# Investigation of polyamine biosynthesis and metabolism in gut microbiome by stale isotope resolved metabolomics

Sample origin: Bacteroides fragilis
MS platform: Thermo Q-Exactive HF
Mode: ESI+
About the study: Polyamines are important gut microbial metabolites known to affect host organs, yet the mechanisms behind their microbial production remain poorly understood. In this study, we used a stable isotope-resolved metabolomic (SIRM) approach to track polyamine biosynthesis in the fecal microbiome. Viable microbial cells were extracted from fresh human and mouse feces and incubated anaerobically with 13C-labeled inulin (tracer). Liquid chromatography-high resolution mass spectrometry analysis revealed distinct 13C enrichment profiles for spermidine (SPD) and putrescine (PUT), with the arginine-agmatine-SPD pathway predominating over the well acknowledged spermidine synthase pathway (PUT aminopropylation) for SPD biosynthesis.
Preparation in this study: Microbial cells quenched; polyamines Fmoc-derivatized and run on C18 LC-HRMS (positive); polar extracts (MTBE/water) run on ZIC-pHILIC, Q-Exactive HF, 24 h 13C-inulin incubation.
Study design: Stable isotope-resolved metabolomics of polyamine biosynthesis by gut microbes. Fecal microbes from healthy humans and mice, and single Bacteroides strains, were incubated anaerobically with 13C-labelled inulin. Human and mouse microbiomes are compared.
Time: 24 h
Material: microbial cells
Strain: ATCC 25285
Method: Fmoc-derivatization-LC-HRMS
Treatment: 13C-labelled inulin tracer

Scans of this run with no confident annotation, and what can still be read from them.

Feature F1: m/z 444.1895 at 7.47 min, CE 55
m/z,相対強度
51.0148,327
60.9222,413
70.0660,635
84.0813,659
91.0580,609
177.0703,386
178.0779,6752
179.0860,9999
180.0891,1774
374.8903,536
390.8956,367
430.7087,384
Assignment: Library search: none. Formula: undetermined. By mass alone: 84.0813 C5H10N+, 70.0660 C4H8N+.

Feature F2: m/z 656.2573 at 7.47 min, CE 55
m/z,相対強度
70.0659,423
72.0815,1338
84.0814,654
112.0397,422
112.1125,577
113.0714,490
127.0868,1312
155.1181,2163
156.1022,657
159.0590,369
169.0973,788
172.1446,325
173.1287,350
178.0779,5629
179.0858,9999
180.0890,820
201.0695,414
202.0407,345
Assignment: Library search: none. Formula: undetermined. By mass alone: 127.0868 C6H11N2O+, 112.1125 C7H14N+, 84.0814 C5H10N+, 72.0815 C4H10N+.

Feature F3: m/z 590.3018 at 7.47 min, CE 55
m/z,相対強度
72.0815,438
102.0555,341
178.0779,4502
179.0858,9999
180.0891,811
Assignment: Tentative composition C37H40N3O4+. Confidence 0.68.
Structure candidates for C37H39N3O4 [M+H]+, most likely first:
- CN(CCCNC(=O)OCC1c2ccccc2-c2ccccc21)CCCNC(=O)OCC1c2ccccc2-c2ccccc21 (in silico), p=0.09
- O=C(NCCCCNCCCNC(=O)OCC1c2ccccc2-c2ccccc21)OCC1c2ccccc2-c2ccccc21 (in silico), p=0.05
- NCCCNCCCCN(C(=O)OCC1c2ccccc2-c2ccccc21)C(=O)OCC1c2ccccc2-c2ccccc21, p=0.03
- other, p=0.83
Annotated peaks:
- 72.0815 = C4H10N+
- 178.0779 = C14H10+•
- 179.0858 = C14H11+

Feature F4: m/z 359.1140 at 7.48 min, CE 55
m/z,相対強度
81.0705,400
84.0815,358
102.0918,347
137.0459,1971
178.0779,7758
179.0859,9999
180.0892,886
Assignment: Likely formula C20H14N4O3 ([M+H]+, ion C20H15N4O3+). Confidence 0.77.
Structure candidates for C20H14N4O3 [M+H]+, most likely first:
- O=C(OCC1c2ccccc2-c2ccccc21)n1cnc2c(=O)[nH]cnc21 (in silico), p=0.15
- other, p=0.85
Annotated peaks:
- 137.0459 = C5H5N4O+
- 178.0779 = C14H10+•
- 179.0859 = C14H11+

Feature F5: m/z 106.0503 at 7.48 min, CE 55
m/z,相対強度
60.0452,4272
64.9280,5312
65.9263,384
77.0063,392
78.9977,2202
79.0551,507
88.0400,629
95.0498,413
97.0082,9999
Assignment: Ion formula C3H8NO3+; adduct and structure open. Some main peaks are unassigned, so the spectrum may be mixed.

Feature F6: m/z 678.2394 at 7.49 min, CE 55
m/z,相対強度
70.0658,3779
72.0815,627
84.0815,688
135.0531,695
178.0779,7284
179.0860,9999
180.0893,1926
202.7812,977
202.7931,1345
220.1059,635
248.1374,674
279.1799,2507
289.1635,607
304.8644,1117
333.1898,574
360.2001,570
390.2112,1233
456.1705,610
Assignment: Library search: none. Formula: undetermined. By mass alone: 84.0815 C5H10N+, 72.0815 C4H10N+, 70.0658 C4H8N+.

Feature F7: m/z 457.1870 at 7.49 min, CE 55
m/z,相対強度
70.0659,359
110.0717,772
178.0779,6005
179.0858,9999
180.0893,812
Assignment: Tentative composition C26H25N4O4+. Confidence 0.66.
Structure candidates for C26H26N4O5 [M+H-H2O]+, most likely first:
- O=C(NC(Cc1cnc[nH]1)C(=O)N1CCCC1C(=O)O)OCC1c2ccccc2-c2ccccc21, p=0.30
- other, p=0.70
Annotated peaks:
- 110.0717 = C5H8N3+
- 178.0779 = C14H10+•
- 179.0858 = C14H11+

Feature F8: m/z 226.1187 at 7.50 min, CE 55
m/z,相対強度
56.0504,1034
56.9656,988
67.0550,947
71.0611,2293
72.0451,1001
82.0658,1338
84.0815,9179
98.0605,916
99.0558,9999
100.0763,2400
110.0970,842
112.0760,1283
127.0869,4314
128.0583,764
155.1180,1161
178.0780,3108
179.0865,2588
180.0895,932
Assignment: Tentative composition C10H16N3O3+. Confidence 0.78.
Annotated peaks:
- 56.0504 = C3H6N+
- 67.0550 = C5H7+
- 71.0611 = C3H7N2+
- 72.0451 = C3H6NO+
- 82.0658 = C5H8N+
- 84.0815 = C5H10N+
- 98.0605 = C5H8NO+
- 99.0558 = C4H7N2O+
- 100.0763 = C5H10NO+
- 110.0970 = C7H12N+
- 112.0760 = C6H10NO+
- 127.0869 = C6H11N2O+
- 155.1180 = C8H15N2O+

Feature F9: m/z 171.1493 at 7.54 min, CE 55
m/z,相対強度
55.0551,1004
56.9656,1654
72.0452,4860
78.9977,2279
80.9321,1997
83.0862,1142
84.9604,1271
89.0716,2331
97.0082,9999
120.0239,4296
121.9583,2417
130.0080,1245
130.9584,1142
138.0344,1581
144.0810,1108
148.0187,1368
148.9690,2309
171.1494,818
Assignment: Tentative composition C9H19N2O+. Some main peaks are unassigned, so the spectrum may be mixed. The spectrum may be mixed.

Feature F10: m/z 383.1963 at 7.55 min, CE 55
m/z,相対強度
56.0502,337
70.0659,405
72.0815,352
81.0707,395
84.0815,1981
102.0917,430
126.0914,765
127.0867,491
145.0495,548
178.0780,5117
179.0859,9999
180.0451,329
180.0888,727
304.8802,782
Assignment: Likely formula C22H26N2O4 ([M+H]+, ion C22H27N2O4+). Confidence 0.90.
Annotated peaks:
- 70.0659 = C4H8N+
- 84.0815 = C5H10N+
- 102.0917 = C5H12NO+
- 126.0914 = C7H12NO+
- 127.0867 = C6H11N2O+
- 145.0495 = C6H9O4+
- 178.0780 = C14H10+•
- 179.0859 = C14H11+

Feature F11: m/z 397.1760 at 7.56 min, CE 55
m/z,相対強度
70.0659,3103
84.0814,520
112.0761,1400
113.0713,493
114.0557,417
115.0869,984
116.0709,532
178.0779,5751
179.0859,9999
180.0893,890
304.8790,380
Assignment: [M+H]+ of C22H24N2O5; a weak lead is CC(=O)NCCCC(NC(=O)OCC1c2ccccc2-c2ccccc21)C(=O)O or something close to it. Confidence 0.51.
Structure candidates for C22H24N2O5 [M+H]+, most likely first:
- CC(=O)NCCCC(NC(=O)OCC1c2ccccc2-c2ccccc21)C(=O)O, p=0.14
- CC(=O)NC(CCCNC(=O)OCC1c2ccccc2-c2ccccc21)C(=O)O (in silico), p=0.05
- other, p=0.81
Annotated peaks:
- 70.0659 = C4H8N+
- 84.0814 = C5H10N+
- 112.0761 = C6H10NO+
- 113.0713 = C5H9N2O+
- 114.0557 = C5H8NO2+
- 115.0869 = C5H11N2O+
- 116.0709 = C5H10NO2+
- 178.0779 = C14H10+•
- 179.0859 = C14H11+

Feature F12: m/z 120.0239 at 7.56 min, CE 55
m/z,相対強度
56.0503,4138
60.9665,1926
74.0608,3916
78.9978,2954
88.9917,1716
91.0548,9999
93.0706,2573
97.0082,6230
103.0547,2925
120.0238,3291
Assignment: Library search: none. Formula: undetermined. By mass alone: 56.0503 C3H6N+.

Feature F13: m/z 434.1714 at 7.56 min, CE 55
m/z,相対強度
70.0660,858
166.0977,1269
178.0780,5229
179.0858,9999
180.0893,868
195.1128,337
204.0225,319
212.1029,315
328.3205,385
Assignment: Tentative composition C24H24N3O5+. Confidence 0.57.
Annotated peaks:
- 70.0660 = C4H8N+
- 166.0977 = C8H12N3O+
- 178.0780 = C14H10+•
- 179.0858 = C14H11+

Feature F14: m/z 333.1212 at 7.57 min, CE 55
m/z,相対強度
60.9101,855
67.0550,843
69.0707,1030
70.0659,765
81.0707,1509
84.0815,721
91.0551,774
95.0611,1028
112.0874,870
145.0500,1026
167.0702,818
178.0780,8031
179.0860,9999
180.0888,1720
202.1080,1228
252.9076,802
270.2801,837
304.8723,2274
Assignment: Likely formula C18H18N2O3 ([M+Na]+, ion C18H18N2NaO3+). Another ion of the same compound would help confirm this. Confidence 0.84.
Annotated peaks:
- 67.0550 = C5H7+
- 69.0707 = C5H9+
- 70.0659 = C4H8N+
- 81.0707 = C6H9+
- 84.0815 = C5H10N+
- 91.0551 = C7H7+
- 95.0611 = C5H7N2+
- 145.0500 = C7H8NNaO+•
- 167.0702 = C9H11O3+
- 178.0780 = C14H10+•
- 179.0860 = C14H11+

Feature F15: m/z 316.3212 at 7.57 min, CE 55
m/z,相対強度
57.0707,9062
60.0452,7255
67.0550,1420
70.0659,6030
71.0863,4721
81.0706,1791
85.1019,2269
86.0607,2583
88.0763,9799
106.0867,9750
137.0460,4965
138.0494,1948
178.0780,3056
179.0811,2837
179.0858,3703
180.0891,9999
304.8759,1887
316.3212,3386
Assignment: Tentative composition C19H42NO2+. Confidence 0.80.
Structure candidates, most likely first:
- 2-[2-hydroxyethyl(pentadecyl)amino]ethanol, CCCCCCCCCCCCCCCN(CCO)CCO as [M+H]+, p=0.21
- Methyl stearate, CCCCCCCCCCCCCCCCCC(=O)OC as [M+NH4]+, p=0.12
- FA 19:0, CCCCCCCCCCCCCCCCCCC(=O)O as [M+NH4]+, p=0.08
- other, p=0.59
Annotated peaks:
- 57.0707 = C4H9+
- 60.0452 = C2H6NO+
- 67.0550 = C5H7+
- 70.0659 = C4H8N+
- 71.0863 = C5H11+
- 81.0706 = C6H9+
- 85.1019 = C6H13+
- 86.0607 = C4H8NO+
- 88.0763 = C4H10NO+
- 106.0867 = C4H12NO2+
- 316.3212 = C19H42NO2+ (precursor)
